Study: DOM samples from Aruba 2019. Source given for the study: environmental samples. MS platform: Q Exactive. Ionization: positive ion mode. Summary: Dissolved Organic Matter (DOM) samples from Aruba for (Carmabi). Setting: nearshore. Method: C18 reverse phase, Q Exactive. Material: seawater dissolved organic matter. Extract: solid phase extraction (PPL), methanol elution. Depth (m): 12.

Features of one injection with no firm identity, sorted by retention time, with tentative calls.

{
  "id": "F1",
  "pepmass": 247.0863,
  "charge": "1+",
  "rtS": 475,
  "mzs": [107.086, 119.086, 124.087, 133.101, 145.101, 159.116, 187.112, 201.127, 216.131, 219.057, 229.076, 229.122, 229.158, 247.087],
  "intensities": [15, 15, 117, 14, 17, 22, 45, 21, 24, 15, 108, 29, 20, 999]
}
Neutral losses: H2O to 229.076. Low-mass fragments fit 159.116 C12H15+, 145.101 C11H13+, 124.087 C6H10N3+. No confident formula. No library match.

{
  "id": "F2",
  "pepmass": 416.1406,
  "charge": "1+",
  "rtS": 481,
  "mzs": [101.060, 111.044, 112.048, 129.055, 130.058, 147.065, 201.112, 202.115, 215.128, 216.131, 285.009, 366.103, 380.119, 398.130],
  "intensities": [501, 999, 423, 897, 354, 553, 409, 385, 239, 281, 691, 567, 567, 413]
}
Neutral losses: H2O to 398.130. Low-mass fragments fit 147.065 C6H11O4+, 129.055 C6H9O3+, 111.044 C6H7O2+. No confident formula. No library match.

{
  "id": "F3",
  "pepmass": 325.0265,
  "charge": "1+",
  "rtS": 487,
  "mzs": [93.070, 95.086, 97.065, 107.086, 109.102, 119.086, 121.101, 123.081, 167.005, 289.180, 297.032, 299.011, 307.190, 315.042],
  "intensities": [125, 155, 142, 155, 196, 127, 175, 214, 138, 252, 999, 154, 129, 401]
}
Neutral losses: CO to 297.032. Low-mass fragments fit 123.081 C8H11O+, 121.101 C9H13+, 109.102 C8H13+. No confident formula. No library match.

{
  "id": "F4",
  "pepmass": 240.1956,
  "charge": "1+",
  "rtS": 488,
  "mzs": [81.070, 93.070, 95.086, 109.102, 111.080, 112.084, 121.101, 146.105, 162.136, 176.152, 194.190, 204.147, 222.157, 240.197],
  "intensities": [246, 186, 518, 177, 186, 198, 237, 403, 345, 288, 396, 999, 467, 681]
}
Neutral losses: CH2O2 to 194.190. The ion is C14H26NO2+.

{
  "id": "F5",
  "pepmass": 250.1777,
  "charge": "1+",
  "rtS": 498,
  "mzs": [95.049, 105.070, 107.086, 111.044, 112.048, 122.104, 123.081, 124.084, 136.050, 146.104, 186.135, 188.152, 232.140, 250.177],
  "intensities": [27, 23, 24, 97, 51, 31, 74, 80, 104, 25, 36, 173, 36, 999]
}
The ion is C13H25NNaO2+. Another ion of the same compound would help confirm this.

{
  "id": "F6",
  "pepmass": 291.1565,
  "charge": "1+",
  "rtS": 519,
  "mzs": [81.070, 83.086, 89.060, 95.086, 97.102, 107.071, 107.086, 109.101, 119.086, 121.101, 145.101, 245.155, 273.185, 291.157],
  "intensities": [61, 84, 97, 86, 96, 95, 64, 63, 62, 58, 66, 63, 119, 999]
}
The ion is C15H24NaO4+. Another ion of the same compound would help confirm this. Confidence 0.98.

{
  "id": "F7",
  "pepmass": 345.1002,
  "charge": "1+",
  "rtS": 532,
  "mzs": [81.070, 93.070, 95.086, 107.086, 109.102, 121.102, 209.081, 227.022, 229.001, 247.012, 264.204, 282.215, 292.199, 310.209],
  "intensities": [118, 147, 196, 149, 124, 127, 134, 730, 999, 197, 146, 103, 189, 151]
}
Low-mass fragments fit 107.086 C8H11+, 95.086 C7H11+, 93.070 C7H9+. No confident formula. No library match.

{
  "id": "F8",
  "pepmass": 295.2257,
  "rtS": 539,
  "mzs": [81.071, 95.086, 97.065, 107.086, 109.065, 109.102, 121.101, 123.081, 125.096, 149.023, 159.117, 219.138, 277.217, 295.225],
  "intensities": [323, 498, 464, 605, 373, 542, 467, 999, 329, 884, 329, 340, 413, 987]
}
Neutral losses: H2O to 277.217. Low-mass fragments fit 123.081 C8H11O+, 109.102 C8H13+, 107.086 C8H11+. No confident formula. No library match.

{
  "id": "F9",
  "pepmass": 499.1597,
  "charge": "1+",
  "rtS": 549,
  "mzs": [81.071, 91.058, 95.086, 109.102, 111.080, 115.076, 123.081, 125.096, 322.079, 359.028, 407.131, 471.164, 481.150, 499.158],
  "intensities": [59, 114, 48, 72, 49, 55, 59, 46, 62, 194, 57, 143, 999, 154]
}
Neutral losses: H2O to 481.150. Low-mass fragments fit 123.081 C8H11O+. No confident formula. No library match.

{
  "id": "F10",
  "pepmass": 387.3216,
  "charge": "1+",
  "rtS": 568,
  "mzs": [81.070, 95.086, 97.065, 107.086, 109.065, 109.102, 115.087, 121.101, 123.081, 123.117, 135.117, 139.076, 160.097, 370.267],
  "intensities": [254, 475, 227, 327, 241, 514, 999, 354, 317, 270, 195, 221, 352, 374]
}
Tentative composition C21H43N2O4+. This spectrum alone may not be enough to confirm it. Confidence 0.57.

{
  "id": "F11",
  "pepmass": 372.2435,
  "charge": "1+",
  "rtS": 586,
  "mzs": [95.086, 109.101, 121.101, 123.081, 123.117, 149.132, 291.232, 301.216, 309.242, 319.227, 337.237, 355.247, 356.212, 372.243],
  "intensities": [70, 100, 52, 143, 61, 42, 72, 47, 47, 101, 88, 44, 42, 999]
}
Low-mass fragments fit 123.081 C8H11O+, 109.101 C8H13+, 95.086 C7H11+. No confident formula. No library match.

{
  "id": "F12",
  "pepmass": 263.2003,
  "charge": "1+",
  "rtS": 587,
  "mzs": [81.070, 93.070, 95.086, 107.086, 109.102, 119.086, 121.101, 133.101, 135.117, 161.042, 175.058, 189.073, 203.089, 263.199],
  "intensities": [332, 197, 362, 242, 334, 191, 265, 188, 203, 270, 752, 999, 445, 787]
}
Tentative composition C17H27O2+. Confidence 0.59.

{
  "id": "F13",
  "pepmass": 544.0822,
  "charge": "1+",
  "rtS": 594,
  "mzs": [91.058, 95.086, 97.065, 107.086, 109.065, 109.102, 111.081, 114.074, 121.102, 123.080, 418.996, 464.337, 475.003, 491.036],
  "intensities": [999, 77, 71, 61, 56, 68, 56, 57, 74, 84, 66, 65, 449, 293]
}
Low-mass fragments fit 123.080 C8H11O+, 121.102 C9H13+, 95.086 C7H11+. No confident formula. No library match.

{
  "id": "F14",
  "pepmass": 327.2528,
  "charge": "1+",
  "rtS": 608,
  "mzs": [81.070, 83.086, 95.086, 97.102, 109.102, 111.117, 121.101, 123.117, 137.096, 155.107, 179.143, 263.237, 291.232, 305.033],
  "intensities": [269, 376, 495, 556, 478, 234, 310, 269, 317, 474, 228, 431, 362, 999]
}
Neutral losses: 2 H2O to 291.232, CH2O2 + H2O to 263.237. Ion C19H35O4+, likely [M+H]+ of C19H34O4; structure open. Confidence 0.84.

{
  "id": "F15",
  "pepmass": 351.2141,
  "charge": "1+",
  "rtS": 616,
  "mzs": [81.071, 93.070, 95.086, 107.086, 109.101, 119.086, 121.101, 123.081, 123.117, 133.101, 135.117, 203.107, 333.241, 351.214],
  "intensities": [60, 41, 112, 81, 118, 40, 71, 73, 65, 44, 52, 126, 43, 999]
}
Tentative composition C18H32NaO5+. Another ion of the same compound would help confirm this. Confidence 0.79.
